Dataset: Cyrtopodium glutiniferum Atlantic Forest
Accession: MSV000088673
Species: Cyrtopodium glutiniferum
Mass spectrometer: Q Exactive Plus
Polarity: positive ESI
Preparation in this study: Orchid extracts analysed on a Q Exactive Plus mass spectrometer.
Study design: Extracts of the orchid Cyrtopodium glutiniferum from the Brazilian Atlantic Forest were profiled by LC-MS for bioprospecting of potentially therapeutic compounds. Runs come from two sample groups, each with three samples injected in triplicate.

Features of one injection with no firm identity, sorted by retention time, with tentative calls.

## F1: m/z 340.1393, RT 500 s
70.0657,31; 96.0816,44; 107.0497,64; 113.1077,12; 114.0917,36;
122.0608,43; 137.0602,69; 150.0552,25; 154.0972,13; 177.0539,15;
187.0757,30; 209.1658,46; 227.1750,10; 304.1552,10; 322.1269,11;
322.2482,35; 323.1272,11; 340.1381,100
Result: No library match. Formula: undetermined. Losses from the precursor: C8H13NO5 to 137.0602. Fragments with one fitting formula: 150.0552 C8H8NO2+, 137.0602 C8H9O2+, 122.0608 C7H8NO+, 114.0917 C6H12NO+, 113.1077 C6H13N2+, 107.0497 C7H7O+, 96.0816 C6H10N+, 70.0657 C4H8N+. Possible markers: 70.0657 (proline immonium).

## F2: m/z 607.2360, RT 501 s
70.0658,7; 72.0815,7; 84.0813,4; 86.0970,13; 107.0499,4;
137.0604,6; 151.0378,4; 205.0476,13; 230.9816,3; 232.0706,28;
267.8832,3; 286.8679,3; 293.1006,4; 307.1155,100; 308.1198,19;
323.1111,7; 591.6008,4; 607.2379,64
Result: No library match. Formula: undetermined. Fragments with one fitting formula: 137.0604 C8H9O2+, 86.0970 C5H12N+, 72.0815 C4H10N+, 70.0658 C4H8N+.

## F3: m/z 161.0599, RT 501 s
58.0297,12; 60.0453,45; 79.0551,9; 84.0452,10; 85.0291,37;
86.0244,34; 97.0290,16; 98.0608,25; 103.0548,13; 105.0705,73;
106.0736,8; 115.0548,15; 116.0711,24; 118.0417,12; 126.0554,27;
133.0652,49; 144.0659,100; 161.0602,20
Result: Ion formula probably C10H9O2+. Some main peaks are unassigned, so the spectrum may be mixed.

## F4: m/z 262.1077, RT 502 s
69.0340,8 = C4H5O+; 81.0340,7 = C5H5O+; 85.0289,10 = C4H5O2+; 91.0546,9 = C7H7+; 94.0657,4 = C6H8N+;
97.0289,7 = C5H5O2+; 107.0496,14 = C7H7O+; 121.0651,7 = C8H9O+; 133.0652,6 = C9H9O+; 186.0909,11;
198.0913,6 = C13H12NO+ loss of CH2O2 + H2O; 216.1024,46 = C13H14NO2+ loss of CH2O2; 217.1028,4; 226.0868,7 = C14H12NO2+ loss of 2 H2O; 244.0965,17;
244.1168,4; 245.1283,14; 262.1074,100 = precursor
Result: C14H16NO4+; most likely C14H15NO4 as [M+H]+. No structure assigned. (p = 0.88)

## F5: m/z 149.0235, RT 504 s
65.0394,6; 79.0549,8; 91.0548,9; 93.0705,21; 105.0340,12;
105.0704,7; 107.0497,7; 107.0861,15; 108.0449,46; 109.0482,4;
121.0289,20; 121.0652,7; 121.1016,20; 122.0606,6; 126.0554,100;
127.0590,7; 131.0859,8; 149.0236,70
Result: Ion formula probably C8H5O3+. This spectrum alone may not be enough to confirm it.

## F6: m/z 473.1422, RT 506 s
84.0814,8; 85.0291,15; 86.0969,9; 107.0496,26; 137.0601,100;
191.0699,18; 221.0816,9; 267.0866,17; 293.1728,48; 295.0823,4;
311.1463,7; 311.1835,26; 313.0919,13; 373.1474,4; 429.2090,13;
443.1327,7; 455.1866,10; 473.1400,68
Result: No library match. Formula: undetermined. Fragments with one fitting formula: 107.0496 C7H7O+, 86.0969 C5H12N+, 85.0291 C4H5O2+, 84.0814 C5H10N+.

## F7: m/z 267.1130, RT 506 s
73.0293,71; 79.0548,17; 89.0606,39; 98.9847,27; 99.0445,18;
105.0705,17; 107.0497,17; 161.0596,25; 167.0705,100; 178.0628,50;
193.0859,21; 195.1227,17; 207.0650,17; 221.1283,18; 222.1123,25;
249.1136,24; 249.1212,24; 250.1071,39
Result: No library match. Formula: undetermined. Fragments with one fitting formula: 107.0497 C7H7O+, 105.0705 C8H9+, 99.0445 C5H7O2+, 79.0548 C6H7+.

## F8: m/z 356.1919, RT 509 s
70.0659,3; 73.0292,100 = C3H5O2+; 86.0968,2; 89.0604,34 = C4H9O2+; 107.0499,10 = C7H7O+;
133.0864,17 = C6H13O3+; 137.0602,11 = C8H9O2+; 167.0707,3; 175.0749,2; 177.0546,7 = C10H9O3+;
177.1127,2; 205.1076,2; 220.1072,2; 232.1077,8; 283.1758,27 = C12H27O7+ loss of C2H3NO2;
311.1703,22 = C13H27O8+ loss of CH3NO; 312.1741,5; 339.1750,6
Result: C14H30NO9+; most likely C14H26O9 as [M+NH4]+. No structure assigned. (p = 0.77).
Candidates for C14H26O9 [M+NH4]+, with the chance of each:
- O=C(O)CCOCCOCCOCCOCCOCCC(=O)O (0.19)
- O=COCCOCCOCCOCCOCCOCCOC=O (in silico) (0.14)
- none of these (0.67)
